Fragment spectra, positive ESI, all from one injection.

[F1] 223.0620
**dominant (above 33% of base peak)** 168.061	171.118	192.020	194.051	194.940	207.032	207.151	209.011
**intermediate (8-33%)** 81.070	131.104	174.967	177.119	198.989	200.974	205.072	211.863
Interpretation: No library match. No formula scored well. Neutral losses: CH5N to 192.020. Fragments with one fitting formula: 81.070 C6H9+. Eluted at 144 s.

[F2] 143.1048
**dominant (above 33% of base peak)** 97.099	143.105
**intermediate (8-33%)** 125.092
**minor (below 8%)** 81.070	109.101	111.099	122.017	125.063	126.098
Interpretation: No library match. No formula scored well. Neutral losses: CH2O2 to 97.099. Fragments with one fitting formula: 81.070 C6H9+. Eluted at 303 s.

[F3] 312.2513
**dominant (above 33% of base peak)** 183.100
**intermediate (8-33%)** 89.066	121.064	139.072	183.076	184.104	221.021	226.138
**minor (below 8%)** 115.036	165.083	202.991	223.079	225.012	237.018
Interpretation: The ion is C18H34NO3+. A better scan would help confirm this. Eluted at 449 s.
Peaks: 183.100: C10H15O3+; 121.064: C8H9O+

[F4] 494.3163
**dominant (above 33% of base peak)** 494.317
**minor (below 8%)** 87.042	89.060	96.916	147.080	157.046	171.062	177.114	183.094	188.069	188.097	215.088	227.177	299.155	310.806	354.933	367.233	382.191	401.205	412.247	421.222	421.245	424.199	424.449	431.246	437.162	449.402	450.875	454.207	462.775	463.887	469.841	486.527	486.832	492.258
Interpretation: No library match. No formula scored well. Fragments with one fitting formula: 89.060 C4H9O2+, 87.042 C4H7O2+. Eluted at 495 s.

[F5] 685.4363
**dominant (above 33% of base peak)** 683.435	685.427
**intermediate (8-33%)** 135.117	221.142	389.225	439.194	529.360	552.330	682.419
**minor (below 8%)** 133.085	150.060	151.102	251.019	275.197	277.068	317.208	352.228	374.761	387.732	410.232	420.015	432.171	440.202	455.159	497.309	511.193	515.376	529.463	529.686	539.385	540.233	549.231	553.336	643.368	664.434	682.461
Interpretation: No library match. No formula scored well. Fragments with one fitting formula: 135.117 C10H15+. Eluted at 607 s.

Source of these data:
Organism: Citrus sinensis
Instrument: maXis 4G
Study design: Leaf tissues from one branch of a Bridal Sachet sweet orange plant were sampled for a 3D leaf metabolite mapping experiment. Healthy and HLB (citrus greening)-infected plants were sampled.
Extract: ethanol (100%)
Material: leaf
Project: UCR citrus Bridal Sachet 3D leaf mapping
Keywords: citrus, orange, HLB, greening, leaf
